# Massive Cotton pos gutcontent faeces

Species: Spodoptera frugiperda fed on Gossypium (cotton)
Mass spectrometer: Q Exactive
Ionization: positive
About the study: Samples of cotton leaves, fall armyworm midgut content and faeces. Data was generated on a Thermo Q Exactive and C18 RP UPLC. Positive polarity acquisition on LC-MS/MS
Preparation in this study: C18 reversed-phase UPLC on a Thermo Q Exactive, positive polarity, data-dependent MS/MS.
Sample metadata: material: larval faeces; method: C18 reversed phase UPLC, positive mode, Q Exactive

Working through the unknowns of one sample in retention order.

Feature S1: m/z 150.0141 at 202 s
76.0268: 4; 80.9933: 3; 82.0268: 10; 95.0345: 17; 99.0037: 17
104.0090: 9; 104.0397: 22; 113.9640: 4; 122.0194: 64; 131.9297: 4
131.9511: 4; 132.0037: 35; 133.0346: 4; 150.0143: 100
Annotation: Losses from the precursor: H2O to 132.0037, CO to 122.0194, CH2O2 to 104.0090.

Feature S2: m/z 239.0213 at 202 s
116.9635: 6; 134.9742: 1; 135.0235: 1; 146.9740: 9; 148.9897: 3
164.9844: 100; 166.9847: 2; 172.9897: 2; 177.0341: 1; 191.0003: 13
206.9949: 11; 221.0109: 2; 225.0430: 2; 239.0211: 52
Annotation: Likely iron adduct ion: FeC6H15O6+.

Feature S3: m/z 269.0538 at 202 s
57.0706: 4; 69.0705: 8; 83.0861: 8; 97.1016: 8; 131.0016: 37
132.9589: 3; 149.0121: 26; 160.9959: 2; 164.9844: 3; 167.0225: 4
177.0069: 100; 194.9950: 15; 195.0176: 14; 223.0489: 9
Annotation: Likely metal adduct ion.

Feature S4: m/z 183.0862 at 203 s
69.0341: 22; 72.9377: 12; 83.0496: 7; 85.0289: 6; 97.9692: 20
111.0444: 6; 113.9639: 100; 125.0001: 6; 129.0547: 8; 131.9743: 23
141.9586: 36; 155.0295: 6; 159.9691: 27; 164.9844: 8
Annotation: Ion formula C6H15O6+; adduct and structure open. Some main peaks are unassigned, so the spectrum may be mixed.

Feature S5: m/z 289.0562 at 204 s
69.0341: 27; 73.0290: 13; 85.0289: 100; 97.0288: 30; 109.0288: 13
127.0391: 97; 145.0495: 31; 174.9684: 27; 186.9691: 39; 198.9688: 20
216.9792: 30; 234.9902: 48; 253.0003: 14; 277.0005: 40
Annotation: Low-mass fragments fit 127.0391 C6H7O3+, 109.0288 C6H5O2+, 97.0288 C5H5O2+, 85.0289 C4H5O2+, 73.0290 C3H5O2+, 69.0341 C4H5O+.

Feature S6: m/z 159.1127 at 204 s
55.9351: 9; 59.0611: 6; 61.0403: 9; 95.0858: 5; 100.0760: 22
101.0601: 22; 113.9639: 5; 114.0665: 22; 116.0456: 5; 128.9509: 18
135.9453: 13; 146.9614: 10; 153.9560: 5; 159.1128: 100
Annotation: Likely formula C7H14N2O2 ([M+H]+, ion C7H15N2O2+).

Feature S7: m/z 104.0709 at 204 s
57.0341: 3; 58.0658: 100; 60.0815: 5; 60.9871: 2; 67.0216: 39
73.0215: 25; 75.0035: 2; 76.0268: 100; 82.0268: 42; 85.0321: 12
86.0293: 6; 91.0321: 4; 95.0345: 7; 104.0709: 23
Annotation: Ion formula C4H10NO2+; adduct and structure open. A better scan would help confirm this. Some main peaks are unassigned, so the spectrum may be mixed.

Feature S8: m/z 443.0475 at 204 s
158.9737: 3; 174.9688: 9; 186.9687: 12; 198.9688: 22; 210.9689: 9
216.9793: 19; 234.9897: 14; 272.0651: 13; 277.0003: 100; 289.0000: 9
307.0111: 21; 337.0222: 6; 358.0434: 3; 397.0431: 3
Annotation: No annotation.

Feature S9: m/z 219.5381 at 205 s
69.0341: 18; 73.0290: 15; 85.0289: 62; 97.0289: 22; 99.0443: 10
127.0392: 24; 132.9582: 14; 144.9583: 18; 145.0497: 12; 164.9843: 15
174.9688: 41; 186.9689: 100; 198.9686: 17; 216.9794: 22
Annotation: Unassigned.

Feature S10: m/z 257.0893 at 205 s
62.0606: 3; 85.0766: 100 "C4H9N2+"; 86.0604: 2; 94.9659: 1; 103.0870: 54 "C4H11N2O+"
125.0000: 32 "C2H6O4P+"; 140.0681: 2; 166.0258: 2; 181.0258: 2; 183.0530: 4 "C4H12N2O4P+ loss of C3H6O2"
199.0365: 8 "C5H12O6P+ loss of C2H6N2"; 239.0790: 5 "C7H16N2O5P+ loss of H2O"; 240.0632: 3; 257.0893: 57 "C7H18N2O6P+ precursor"
Annotation: Tentative composition C7H18N2O6P+.

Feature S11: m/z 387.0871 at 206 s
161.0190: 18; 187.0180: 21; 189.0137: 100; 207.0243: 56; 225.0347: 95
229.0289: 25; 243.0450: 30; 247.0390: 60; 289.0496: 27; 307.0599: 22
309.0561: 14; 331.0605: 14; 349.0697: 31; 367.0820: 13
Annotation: Losses from the precursor: HF to 367.0820, C6H10O5 to 225.0347, C6H12O6 to 207.0243.

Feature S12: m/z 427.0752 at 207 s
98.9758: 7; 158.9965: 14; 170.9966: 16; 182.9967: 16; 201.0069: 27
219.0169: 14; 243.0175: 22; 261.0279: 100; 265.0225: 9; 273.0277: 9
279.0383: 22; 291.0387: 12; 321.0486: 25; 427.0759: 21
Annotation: Formula candidates: C13H20N2O12P+ 0.12.

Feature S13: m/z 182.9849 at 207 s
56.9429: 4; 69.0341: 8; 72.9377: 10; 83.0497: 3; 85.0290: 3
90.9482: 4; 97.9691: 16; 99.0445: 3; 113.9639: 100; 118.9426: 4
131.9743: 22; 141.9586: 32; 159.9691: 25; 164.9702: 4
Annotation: Likely inorganic or metal-containing ion.

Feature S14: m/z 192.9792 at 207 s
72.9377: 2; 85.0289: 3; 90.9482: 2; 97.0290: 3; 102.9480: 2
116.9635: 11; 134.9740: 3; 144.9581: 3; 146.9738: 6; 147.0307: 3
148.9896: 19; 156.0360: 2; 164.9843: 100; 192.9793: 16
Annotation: Likely inorganic or metal-containing ion.

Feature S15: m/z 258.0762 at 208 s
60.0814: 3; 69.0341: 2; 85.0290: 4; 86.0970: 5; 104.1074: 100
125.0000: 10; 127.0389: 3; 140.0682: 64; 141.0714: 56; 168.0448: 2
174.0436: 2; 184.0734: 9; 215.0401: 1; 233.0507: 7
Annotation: Low-mass fragments fit 104.1074 C5H14NO+, 86.0970 C5H12N+.
